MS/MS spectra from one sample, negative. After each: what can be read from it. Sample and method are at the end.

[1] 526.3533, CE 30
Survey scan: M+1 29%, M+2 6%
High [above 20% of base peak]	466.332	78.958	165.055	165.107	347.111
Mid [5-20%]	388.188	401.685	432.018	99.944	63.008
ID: Ion formula C25H53NO8P-; adduct and structure open. A better scan would help confirm this. Retention 8.3 min.

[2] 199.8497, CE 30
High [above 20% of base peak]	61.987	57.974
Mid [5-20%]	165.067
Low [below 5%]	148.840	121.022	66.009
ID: Likely inorganic or metal-containing ion. A better scan would help confirm this. Estimated probability 0.78. The spectrum may be mixed. Retention 8.4 min.

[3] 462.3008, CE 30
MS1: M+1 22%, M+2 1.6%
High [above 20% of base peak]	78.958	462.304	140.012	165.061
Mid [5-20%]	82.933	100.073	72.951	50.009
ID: Formula candidates: C23H45NO6P- 0.09. Retention 8.5 min.

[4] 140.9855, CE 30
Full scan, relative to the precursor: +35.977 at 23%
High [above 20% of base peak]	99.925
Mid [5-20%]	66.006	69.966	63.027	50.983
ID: Likely inorganic or metal-containing ion. Estimated probability 0.65. Retention 8.7 min.

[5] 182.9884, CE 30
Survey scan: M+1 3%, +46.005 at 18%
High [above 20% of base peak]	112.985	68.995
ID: Ion formula C3HF6O2-; adduct and structure open. Likely class: Organooxygen compounds. Estimated probability 0.99. Retention 9.0 min.

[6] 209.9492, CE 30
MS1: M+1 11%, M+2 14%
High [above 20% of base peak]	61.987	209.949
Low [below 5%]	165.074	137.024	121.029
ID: Likely inorganic or metal-containing ion. A better scan would help confirm this. Estimated probability 0.78. Retention 9.0 min.

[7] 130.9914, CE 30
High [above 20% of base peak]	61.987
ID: Likely inorganic or metal-containing ion. A better scan would help confirm this. Estimated probability 0.75. Retention 9.5 min.

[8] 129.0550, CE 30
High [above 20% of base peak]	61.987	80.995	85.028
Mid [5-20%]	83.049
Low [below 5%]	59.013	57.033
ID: Tentative composition C6H9O3-. Much of the strong signal is not assigned to this ion. The spectrum may be mixed. Retention 9.9 min.

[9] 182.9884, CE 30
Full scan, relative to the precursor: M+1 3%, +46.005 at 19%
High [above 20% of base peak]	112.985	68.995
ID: Fragment formulas: 112.985 C2F3O2-, 68.995 CF3-. Ion formula C3HF6O2-; adduct and structure open. Likely class: Organooxygen compounds. Estimated probability 0.99. Retention 9.9 min.

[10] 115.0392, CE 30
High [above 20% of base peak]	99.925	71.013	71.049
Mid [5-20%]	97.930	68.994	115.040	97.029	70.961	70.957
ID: Losses from the precursor: CO2 to 71.049. The spectrum may be mixed. Retention 9.9 min.

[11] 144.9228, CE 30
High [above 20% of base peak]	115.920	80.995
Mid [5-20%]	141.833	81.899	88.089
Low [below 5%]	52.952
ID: Likely inorganic or metal-containing ion. Estimated probability 0.65. The spectrum may be mixed. Retention 10.0 min.

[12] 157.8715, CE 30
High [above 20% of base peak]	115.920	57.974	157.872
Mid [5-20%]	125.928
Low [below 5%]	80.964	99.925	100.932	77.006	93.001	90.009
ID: Likely inorganic or metal-containing ion. Estimated probability 0.80. Retention 10.5 min.

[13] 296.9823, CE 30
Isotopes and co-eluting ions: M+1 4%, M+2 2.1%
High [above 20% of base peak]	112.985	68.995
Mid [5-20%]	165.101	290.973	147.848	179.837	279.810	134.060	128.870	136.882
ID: Likely inorganic or metal-containing ion. Estimated probability 0.65. Retention 10.5 min.

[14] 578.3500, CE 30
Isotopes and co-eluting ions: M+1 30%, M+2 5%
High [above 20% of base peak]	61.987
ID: Formula candidates: C35H48NO6- 0.31. Retention 10.7 min.

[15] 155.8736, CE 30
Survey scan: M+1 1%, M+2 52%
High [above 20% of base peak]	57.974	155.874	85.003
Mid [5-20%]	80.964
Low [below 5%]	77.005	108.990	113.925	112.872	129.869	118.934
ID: Likely inorganic or metal-containing ion. A better scan would help confirm this. Estimated probability 0.78. Retention 10.8 min.

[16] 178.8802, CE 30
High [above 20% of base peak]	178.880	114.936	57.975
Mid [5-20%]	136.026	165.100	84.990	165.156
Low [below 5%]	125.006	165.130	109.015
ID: Likely inorganic or metal-containing ion. Estimated probability 0.80. Retention 10.9 min.

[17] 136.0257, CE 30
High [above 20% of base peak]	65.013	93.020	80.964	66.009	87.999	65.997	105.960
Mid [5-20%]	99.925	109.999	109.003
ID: Ion C4H2N5O-, likely [M-H]- of C4H3N5O; structure open. Estimated probability 0.74. The spectrum may be mixed. Retention 11.3 min.

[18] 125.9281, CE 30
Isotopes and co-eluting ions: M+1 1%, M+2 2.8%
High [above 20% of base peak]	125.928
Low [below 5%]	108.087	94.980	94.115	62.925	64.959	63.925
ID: Likely inorganic or metal-containing ion. Estimated probability 0.65. Retention 11.4 min.

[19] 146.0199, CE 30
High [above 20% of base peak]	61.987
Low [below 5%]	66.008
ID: Likely inorganic or metal-containing ion. Estimated probability 0.80. The spectrum may be mixed. Retention 11.6 min.

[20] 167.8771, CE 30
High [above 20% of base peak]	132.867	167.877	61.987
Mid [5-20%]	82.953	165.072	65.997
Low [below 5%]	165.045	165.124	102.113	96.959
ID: Likely inorganic or metal-containing ion. Estimated probability 0.80. The spectrum may be mixed. Retention 11.8 min.

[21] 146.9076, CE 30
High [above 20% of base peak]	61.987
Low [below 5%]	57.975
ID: Likely inorganic or metal-containing ion. A better scan would help confirm this. Estimated probability 0.75. The spectrum may be mixed. Retention 11.9 min.

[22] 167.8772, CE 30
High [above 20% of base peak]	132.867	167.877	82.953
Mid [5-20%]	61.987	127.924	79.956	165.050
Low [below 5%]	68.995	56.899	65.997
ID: Likely inorganic or metal-containing ion. Estimated probability 0.80. The spectrum may be mixed. Retention 12.3 min.

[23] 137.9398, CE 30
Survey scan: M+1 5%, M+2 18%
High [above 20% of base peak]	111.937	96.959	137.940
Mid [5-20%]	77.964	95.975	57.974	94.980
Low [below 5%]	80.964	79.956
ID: Likely inorganic or metal-containing ion. Estimated probability 0.80. Retention 12.5 min.

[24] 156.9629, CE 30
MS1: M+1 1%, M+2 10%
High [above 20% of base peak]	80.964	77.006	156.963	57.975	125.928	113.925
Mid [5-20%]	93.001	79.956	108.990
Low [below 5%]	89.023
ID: Likely inorganic or metal-containing ion. Estimated probability 0.80. Retention 12.6 min.

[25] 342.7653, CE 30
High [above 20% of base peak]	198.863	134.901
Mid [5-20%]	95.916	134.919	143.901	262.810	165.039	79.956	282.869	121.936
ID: Likely inorganic or metal-containing ion. Estimated probability 0.80. Retention 12.6 min.

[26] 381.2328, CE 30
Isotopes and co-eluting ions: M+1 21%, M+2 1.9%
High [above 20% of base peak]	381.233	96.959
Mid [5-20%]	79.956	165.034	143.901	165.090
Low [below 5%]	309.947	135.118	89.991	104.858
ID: Formula candidates: C18H37O6S- 0.17. Retention 12.6 min.

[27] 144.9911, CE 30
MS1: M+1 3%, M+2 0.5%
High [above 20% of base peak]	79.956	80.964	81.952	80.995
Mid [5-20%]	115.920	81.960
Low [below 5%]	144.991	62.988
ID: Likely inorganic or metal-containing ion. Estimated probability 0.80. Retention 12.6 min.

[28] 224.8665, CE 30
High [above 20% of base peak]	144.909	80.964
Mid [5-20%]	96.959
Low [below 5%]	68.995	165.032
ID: Likely inorganic or metal-containing ion. Estimated probability 0.80. Retention 12.7 min.

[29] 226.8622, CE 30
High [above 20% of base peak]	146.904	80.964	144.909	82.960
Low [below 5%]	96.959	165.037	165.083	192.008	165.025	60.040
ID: Likely inorganic or metal-containing ion. Estimated probability 0.80. Retention 12.7 min.

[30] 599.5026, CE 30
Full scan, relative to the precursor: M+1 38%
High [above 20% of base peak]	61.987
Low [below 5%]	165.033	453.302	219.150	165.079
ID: Formula candidates: C34H67N2O6- 0.08. Retention 12.7 min.

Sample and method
Acquired on: Thermo Q Exactive Orbitrap
Run type: pooled QC
Method: negative mode, reversed phase
Run details: chromatography: Reversed phase; Acquity UPLC HSS T3 (150 x 2.1mm,1.8um); material: Cultured cells
Title: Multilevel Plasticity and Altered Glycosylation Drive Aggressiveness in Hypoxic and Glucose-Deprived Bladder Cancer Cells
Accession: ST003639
